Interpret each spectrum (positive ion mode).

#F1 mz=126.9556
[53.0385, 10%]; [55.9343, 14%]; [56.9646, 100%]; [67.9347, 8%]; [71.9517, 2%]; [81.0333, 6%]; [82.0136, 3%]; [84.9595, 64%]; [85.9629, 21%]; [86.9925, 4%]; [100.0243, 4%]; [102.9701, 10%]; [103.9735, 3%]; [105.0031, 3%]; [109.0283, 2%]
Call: Likely inorganic or metal-containing ion. Observed at 0.7 min.

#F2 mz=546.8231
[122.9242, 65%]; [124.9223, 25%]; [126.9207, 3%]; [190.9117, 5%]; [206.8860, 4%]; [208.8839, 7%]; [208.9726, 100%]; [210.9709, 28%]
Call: Likely inorganic or metal-containing ion. Observed at 0.8 min.

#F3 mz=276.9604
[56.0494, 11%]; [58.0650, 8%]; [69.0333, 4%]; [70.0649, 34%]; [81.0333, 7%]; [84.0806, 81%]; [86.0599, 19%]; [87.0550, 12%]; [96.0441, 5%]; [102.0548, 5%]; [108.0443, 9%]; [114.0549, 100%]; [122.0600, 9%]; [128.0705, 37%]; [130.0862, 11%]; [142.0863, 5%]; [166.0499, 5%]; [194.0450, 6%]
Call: By mass alone: 70.0649 C4H8N+, 58.0650 C3H8N+, 56.0494 C3H6N+. No formula scored well. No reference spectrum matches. Observed at 0.8 min.

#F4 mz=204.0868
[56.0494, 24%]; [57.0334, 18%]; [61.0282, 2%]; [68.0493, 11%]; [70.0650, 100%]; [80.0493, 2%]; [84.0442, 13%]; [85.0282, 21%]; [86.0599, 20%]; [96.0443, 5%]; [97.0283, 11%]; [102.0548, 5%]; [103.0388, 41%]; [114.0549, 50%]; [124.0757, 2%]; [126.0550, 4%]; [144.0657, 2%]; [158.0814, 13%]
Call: Tentatively 1-(3-carboxy-3-hydroxypropyl)azetidine-2-carboxylic acid, O=C(O)C(O)CCN1CCC1C(=O)O (C8H13NO5, [M+H]+). Class: Carboxylic acids and derivatives. Observed at 0.8 min.
Peaks:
  158.0814: C7H12NO3+ (CH2O2 lost)
  126.0550: C6H8NO2+ (C2H6O3 lost)
  114.0549: C5H8NO2+ (C3H6O3 lost)
  103.0388: C4H7O3+
  102.0548: C4H8NO2+
  97.0283: C5H5O2+
  96.0443: C5H6NO+
  86.0599: C4H8NO+
  85.0282: C4H5O2+
  84.0442: C4H6NO+
  70.0650: C4H8N+
  68.0493: C4H6N+
  57.0334: C3H5O+
  56.0494: C3H6N+
Candidates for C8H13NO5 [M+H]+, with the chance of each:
  0.56 1-(3-carboxy-3-hydroxypropyl)azetidine-2-carboxylic acid, O=C(O)C(O)CCN1CCC1C(=O)O
  0.03 2-hydroxy-4-(4-hydroxy-2-oxopyrrolidin-1-yl)butanoic acid, O=C(O)C(O)CCN1CC(O)CC1=O
  0.41 not listed

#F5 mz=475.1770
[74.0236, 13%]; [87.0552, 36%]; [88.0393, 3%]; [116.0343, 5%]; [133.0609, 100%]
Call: By mass alone: 116.0343 C4H6NO3+, 87.0552 C3H7N2O+, 74.0236 C2H4NO2+. Tentative formulas, best first: C16H31N2O14+ (100% of fragment height); C29H23N4O3+ (100% of fragment height). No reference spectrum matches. Observed at 0.8 min.

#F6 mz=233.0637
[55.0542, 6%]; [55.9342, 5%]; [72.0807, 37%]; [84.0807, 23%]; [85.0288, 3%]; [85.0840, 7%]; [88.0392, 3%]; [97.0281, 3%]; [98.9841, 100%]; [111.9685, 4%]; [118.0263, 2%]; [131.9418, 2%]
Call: By mass alone: 55.0542 C4H7+. No formula scored well. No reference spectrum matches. Observed at 0.9 min.

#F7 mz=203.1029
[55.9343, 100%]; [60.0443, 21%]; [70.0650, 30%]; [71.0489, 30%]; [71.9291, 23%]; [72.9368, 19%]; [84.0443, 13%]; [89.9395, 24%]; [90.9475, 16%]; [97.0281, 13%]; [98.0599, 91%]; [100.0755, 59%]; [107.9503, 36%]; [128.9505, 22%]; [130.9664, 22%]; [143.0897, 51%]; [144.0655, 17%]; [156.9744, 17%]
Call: The ion is C8H15N2O4+. This ion alone may not settle the call. Some main peaks are unassigned, so the spectrum may be mixed. Observed at 0.9 min.

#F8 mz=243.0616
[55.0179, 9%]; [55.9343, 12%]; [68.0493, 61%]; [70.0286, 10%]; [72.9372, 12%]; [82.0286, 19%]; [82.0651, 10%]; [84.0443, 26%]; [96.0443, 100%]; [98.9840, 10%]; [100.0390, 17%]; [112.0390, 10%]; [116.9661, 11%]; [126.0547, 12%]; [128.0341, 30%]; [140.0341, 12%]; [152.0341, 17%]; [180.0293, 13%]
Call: Tentative composition C9H11N2O6+. Observed at 0.9 min.
Peaks:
  180.0293: C8H6NO4+ (CH5NO2 lost)
  152.0341: C7H6NO3+ (C2H5NO3 lost)
  140.0341: C6H6NO3+
  128.0341: C5H6NO3+
  126.0547: C6H8NO2+
  112.0390: C5H6NO2+
  100.0390: C4H6NO2+
  96.0443: C5H6NO+
  84.0443: C4H6NO+
  82.0651: C5H8N+
  82.0286: C4H4NO+
  70.0286: C3H4NO+
  68.0493: C4H6N+
  55.0179: C3H3O+

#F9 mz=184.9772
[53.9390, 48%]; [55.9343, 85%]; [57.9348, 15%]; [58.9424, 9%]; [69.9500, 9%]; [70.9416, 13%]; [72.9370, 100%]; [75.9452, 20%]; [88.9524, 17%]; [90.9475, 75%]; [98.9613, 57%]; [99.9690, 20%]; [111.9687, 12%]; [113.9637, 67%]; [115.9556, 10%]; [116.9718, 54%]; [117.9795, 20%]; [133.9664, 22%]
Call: Likely inorganic or metal-containing ion. Observed at 1.0 min.

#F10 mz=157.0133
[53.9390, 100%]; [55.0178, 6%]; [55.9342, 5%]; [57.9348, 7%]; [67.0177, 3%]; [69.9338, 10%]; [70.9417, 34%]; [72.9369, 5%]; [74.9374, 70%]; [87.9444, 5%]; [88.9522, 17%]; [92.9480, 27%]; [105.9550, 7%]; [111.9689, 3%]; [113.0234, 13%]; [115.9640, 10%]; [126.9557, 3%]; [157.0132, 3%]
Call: C6H5O5+; most likely C6H4O5 as [M+H]+. No structure assigned. Some main peaks are unassigned, so the spectrum may be mixed. Observed at 1.0 min.

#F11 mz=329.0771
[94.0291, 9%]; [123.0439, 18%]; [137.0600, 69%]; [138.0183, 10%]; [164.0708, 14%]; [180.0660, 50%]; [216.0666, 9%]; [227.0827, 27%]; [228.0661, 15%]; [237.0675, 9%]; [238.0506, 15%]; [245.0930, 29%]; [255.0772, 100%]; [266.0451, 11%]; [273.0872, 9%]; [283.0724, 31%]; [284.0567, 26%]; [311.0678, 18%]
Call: C16H13N2O6+; most likely C16H12N2O6 as [M+H]+. No structure assigned. Observed at 1.1 min.
Peaks:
  273.0872: C14H13N2O4+ (C2O2 lost)
  266.0451: C15H8NO4+ (CH5NO2 lost)
  255.0772: C14H11N2O3+ (C2H2O3 lost)
  238.0506: C14H8NO3+ (C2H5NO3 lost)
  228.0661: C13H10NO3+
  138.0183: C6H4NO3+
  137.0600: C8H9O2+
  123.0439: C7H7O2+
  94.0291: C5H4NO+

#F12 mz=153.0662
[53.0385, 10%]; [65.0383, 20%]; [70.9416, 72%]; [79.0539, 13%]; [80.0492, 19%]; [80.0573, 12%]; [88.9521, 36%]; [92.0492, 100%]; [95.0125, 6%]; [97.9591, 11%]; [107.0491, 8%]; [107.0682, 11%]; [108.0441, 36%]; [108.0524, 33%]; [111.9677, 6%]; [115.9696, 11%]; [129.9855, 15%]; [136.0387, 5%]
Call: C7H9N2O2+; most likely C7H8N2O2 as [M+H]+. No structure assigned. Observed at 1.2 min.

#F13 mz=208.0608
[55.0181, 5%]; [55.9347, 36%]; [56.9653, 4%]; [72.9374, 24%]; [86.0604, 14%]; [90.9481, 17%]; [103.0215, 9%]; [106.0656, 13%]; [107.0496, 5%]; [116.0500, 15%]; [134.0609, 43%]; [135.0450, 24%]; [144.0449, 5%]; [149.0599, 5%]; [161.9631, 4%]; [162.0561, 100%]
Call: The ion is C10H10NO4+. Observed at 1.2 min.

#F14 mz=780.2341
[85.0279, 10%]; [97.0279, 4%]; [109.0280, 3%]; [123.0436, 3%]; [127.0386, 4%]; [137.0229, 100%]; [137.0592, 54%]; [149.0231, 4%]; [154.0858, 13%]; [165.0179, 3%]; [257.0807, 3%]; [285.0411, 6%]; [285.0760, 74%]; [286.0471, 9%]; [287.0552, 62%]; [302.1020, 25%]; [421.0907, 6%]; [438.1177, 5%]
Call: By mass alone: 154.0858 C8H12NO2+, 85.0279 C4H5O2+. No formula scored well. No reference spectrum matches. Observed at 1.3 min.

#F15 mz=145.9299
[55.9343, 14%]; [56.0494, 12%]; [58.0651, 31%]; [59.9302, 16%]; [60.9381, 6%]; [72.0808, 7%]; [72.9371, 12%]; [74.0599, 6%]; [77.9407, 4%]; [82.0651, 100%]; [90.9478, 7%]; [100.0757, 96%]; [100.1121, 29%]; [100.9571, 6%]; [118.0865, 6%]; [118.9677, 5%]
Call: Likely inorganic or metal-containing ion. Observed at 1.4 min.

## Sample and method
Organism: Piper
Acquired on: Orbitrap ID-X
Preparation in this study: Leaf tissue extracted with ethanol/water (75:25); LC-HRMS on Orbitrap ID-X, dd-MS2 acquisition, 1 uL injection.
Extract: ethanol/water 75:25
Material: leaf
Method: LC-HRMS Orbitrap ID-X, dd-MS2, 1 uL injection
Title: Piper Plants LC-HRMS Screening
Keywords: Piper, Plants, DDA Acquisition, Alkaloids
